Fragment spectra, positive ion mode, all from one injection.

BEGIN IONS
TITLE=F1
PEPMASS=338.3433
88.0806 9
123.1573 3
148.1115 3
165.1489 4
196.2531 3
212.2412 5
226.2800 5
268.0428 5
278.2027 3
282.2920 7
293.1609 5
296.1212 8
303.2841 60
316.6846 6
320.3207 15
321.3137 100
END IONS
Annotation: Ion formula probably C22H44NO+. A better scan would help confirm this. RT 756 s.

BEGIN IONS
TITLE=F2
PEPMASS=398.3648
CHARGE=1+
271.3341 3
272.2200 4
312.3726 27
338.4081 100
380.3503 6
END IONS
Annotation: Ion formula probably C24H48NO3+. A better scan would help confirm this. Some main peaks are unassigned, so the spectrum may be mixed. RT 772 s.

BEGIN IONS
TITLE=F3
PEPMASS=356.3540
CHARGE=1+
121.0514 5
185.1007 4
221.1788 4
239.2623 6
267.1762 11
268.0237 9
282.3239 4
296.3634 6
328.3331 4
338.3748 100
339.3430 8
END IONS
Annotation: Ion formula C22H46NO2+; adduct and structure open. Some main peaks are unassigned, so the spectrum may be mixed. RT 798 s.

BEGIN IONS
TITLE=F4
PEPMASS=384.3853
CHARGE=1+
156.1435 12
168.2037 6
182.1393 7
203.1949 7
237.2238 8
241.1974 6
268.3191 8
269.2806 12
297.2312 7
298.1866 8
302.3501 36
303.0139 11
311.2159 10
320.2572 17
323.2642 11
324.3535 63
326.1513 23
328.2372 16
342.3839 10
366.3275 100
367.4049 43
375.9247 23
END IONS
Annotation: Ion formula probably C24H50NO2+. Some main peaks are unassigned, so the spectrum may be mixed. RT 759 s.

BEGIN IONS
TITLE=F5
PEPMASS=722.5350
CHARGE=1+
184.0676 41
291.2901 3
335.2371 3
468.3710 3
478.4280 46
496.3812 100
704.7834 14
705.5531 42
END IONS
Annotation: Ion formula probably C38H77NO9P+. A better scan would help confirm this. RT 792 s.

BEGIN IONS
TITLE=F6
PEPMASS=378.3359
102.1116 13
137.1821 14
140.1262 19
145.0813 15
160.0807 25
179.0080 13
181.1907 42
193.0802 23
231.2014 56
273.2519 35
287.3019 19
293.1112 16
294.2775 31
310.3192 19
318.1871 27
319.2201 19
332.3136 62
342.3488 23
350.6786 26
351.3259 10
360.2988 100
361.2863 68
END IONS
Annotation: Ion formula C22H45NNaO2+; adduct and structure open. Another ion of the same compound would help confirm this. Some main peaks are unassigned, so the spectrum may be mixed. RT 766 s.

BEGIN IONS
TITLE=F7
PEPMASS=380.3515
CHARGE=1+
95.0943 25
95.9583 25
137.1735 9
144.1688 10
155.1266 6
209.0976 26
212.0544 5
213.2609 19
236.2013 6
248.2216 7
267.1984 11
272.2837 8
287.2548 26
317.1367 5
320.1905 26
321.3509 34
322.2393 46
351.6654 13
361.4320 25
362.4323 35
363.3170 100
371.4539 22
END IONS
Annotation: Ion formula probably C22H47NNaO2+. Another ion of the same compound would help confirm this. Some main peaks are unassigned, so the spectrum may be mixed. RT 756 s.

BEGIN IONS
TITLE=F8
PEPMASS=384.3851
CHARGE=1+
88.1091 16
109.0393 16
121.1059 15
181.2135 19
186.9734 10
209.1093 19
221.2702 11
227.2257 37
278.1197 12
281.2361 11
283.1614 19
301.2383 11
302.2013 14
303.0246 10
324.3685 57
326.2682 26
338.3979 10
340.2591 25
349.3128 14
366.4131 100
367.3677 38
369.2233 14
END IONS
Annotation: Ion formula probably C24H50NO2+. Some main peaks are unassigned, so the spectrum may be mixed. RT 780 s.

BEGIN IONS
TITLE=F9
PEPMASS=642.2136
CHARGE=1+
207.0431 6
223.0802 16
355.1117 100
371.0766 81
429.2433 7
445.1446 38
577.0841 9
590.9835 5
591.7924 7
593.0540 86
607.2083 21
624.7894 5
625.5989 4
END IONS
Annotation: Reads as siloxane background ion. A better scan would help confirm this. RT 799 s.

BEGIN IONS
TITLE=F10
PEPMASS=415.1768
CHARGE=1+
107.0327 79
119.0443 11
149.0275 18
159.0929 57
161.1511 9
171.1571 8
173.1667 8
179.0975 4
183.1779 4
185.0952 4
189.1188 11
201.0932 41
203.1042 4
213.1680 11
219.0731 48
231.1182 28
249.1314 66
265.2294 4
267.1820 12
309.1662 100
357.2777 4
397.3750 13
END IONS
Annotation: Small ions: 159.0929 C10H11N2+. Commonly read as 159.0929 (tryptophan immonium), though other structures fit. No formula scored well. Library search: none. RT 787 s.

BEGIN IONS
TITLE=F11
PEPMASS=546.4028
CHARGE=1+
119.9004 5
121.0653 21 C8H9O+
133.0865 100
149.0965 8 C10H13O+
160.9160 5
165.0916 45 C10H13O2+
167.1073 9 C10H15O2+
177.1128 21
187.9241 5
209.1182 21 C12H17O3+
241.7497 5
247.2073 44 C17H27O+
291.2335 74 C19H31O2+
340.4067 5
344.9974 5
358.2937 6
403.2322 17
END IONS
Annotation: Tentatively CCCCCCCCCc1ccc(OCCOCCOCCOCCOCCOCCOCCO)cc1 or a related isomer (C29H52O8, [M+NH4]+). RT 767 s.
Ranked candidates for C29H52O8 [M+NH4]+: CCCCCCCCCc1ccc(OCCOCCOCCOCCOCCOCCOCCO)cc1 (0.21); CCCCCCC(C)(C)c1ccc(OCCOCCOCCOCCOCCOCCOCCO)cc1 (0.17); not listed (0.62)

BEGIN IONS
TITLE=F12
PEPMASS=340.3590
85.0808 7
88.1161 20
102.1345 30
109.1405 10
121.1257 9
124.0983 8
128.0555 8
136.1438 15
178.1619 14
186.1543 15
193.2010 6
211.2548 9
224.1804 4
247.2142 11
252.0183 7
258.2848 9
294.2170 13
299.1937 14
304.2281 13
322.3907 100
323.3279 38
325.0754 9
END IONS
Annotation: Ion formula probably C22H46NO+. A better scan would help confirm this. Some main peaks are unassigned, so the spectrum may be mixed. RT 761 s.

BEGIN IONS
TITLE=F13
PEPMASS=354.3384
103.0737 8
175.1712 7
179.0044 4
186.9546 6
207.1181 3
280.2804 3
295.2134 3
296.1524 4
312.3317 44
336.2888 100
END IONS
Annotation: Ion formula probably C22H44NO2+. A better scan would help confirm this. Some main peaks are unassigned, so the spectrum may be mixed. RT 754 s.

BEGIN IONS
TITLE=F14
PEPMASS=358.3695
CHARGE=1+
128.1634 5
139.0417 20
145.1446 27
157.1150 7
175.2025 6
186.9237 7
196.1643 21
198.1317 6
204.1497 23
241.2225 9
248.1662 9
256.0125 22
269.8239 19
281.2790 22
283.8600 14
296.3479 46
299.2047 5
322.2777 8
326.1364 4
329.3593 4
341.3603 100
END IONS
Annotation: Ion formula probably C22H48NO2+. RT 803 s.

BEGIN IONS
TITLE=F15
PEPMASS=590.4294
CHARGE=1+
121.0655 20 C8H9O+
123.0856 6
126.9155 5
131.0712 5 C6H11O3+
133.0867 100
146.1295 5
165.0924 25 C10H13O2+
177.1129 33
209.1185 10 C12H17O3+
229.8243 5
247.2079 36
273.2231 6 C19H29O+
291.2336 77 C19H31O2+
335.2607 10
346.9907 6
403.0161 6
506.1230 5
530.1414 6
END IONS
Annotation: Tentatively CCCCCCCCCc1ccc(OCCOCCOCCOCCOCCOCCOCCOCCO)cc1 or a related isomer (C31H56O9, [M+NH4]+). RT 772 s.
Ranked candidates for C31H56O9 [M+NH4]+: CCCCCCCCCc1ccc(OCCOCCOCCOCCOCCOCCOCCOCCO)cc1 (0.34); CCC(C)CCC(CC)c1ccc(OCCOCCOCCOCCOCCOCCOCCOCCO)cc1 (0.04); CCCCCCC(C)(C)c1ccc(OCCOCCOCCOCCOCCOCCOCCOCCO)cc1 (0.04); CCCCC(CCCC)c1ccc(OCCOCCOCCOCCOCCOCCOCCOCCO)cc1 (0.03); not listed (0.55)

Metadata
Species: Homo sapiens
Acquired on: LTQ Orbitrap Velos
Material: cells
Strain: HEK293T
Time: 48 h
Treatment: viral protein NSP12 plasmid
Title: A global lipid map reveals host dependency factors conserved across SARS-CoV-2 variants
